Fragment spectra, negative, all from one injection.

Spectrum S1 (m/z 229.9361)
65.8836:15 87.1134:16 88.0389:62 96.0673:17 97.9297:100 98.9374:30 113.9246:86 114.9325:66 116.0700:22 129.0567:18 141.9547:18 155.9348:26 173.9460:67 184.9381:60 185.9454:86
Likely inorganic or metal-containing ion. Confidence 0.80. RT = 8.4 min CE 30.

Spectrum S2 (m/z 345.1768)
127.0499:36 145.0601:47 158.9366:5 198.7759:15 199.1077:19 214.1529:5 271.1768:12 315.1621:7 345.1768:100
Tentative composition C14H25N4O6-. Confidence 0.68. RT = 8.5 min CE 30.
Peaks:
m/z 345.1768 C14H25N4O6- (precursor)
m/z 315.1621 C13H23N4O5- loss of CH2O
m/z 214.1529 C10H20N3O2-
m/z 199.1077 C9H15N2O3-
m/z 145.0601 C5H9N2O3-
m/z 127.0499 C5H7N2O2-

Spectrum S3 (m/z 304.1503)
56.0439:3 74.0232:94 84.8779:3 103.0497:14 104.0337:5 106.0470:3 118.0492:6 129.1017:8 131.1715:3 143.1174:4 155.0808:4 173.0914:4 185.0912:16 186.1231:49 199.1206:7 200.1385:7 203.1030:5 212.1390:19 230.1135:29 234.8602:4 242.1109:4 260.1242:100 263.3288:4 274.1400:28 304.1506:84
Composition C12H22N3O6-; not identified further. Confidence 1.00. RT = 8.5 min CE 30.
Peaks:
m/z 304.1506 C12H22N3O6- (precursor)
m/z 274.1400 C11H20N3O5- loss of CH2O
m/z 212.1390 C10H18N3O2- loss of C2H4O4
m/z 203.1030 C8H15N2O4-
m/z 200.1385 C9H18N3O2-
m/z 186.1231 C8H16N3O2-
m/z 185.0912 C8H13N2O3-
m/z 173.0914 C7H13N2O3-
m/z 155.0808 C7H11N2O2-
m/z 129.1017 C6H13N2O-
m/z 118.0492 C4H8NO3-
m/z 104.0337 C3H6NO3-
m/z 103.0497 C3H7N2O2-
m/z 74.0232 C2H4NO2-

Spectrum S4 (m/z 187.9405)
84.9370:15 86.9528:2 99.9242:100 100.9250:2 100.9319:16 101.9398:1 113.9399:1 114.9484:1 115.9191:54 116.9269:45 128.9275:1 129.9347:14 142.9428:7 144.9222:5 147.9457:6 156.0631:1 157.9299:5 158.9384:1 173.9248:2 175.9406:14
Likely inorganic or metal-containing ion. Confidence 0.80. RT = 8.5 min CE 30.

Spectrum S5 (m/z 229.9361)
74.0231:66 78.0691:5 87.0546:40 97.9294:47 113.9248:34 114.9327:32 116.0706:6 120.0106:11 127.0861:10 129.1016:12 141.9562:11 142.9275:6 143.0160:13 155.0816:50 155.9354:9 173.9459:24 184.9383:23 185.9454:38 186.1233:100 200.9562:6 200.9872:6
Likely inorganic or metal-containing ion. A better scan would help confirm this. Confidence 0.78. RT = 8.5 min CE 30.

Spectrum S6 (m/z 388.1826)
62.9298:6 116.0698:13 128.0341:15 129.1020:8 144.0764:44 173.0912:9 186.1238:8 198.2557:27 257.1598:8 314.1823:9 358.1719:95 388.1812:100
Neutral losses: CH2O to 358.1719. No confident formula. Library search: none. RT = 8.5 min CE 30.

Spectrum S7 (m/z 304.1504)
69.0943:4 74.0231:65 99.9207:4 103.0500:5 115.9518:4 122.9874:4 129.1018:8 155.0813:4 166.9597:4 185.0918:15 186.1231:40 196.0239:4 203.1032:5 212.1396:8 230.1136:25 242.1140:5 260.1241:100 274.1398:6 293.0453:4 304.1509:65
Composition C12H22N3O6-; not identified further. Confidence 1.00. RT = 8.5 min CE 30.
Peaks:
m/z 304.1509 C12H22N3O6- (precursor)
m/z 274.1398 C11H20N3O5- loss of CH2O
m/z 212.1396 C10H18N3O2- loss of C2H4O4
m/z 203.1032 C8H15N2O4-
m/z 186.1231 C8H16N3O2-
m/z 185.0918 C8H13N2O3-
m/z 155.0813 C7H11N2O2-
m/z 129.1018 C6H13N2O-
m/z 103.0500 C3H7N2O2-
m/z 74.0231 C2H4NO2-

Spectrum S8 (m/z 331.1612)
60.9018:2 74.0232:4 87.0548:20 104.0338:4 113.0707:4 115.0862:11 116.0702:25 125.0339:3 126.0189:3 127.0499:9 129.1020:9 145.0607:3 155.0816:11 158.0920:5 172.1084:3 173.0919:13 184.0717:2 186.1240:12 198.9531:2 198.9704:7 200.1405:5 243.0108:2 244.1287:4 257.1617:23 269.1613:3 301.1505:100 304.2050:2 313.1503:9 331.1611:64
Ion C13H23N4O6-, likely [M-H]- of C13H24N4O6; structure open. Class: Polypeptides. Confidence 0.88. RT = 8.5 min CE 30.
Ranked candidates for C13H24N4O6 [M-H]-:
CC(NC(=O)CNC(=O)C(N)C(C)C)C(=O)NC(CO)C(=O)O (in silico) (22%)
none of these (78%)
Peaks:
m/z 331.1611 C13H23N4O6- (precursor)
m/z 313.1503 C13H21N4O5- loss of H2O
m/z 301.1505 C12H21N4O5- loss of CH2O
m/z 244.1287 C10H18N3O4- loss of C3H5NO2
m/z 173.0919 C7H13N2O3-
m/z 158.0920 C6H12N3O2-
m/z 155.0816 C7H11N2O2-
m/z 129.1020 C6H13N2O-
m/z 127.0499 C5H7N2O2-
m/z 116.0702 C5H10NO2-
m/z 115.0862 C5H11N2O-
m/z 104.0338 C3H6NO3-
m/z 87.0548 C3H7N2O-
m/z 74.0232 C2H4NO2-

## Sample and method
Sample origin: Homo sapiens
Acquired on: Thermo Q Exactive Plus Orbitrap
Time: time point 3
Method: HILIC, negative mode
Material: jejunum lumen supernatant
Sample: factor: Time point 3
Project: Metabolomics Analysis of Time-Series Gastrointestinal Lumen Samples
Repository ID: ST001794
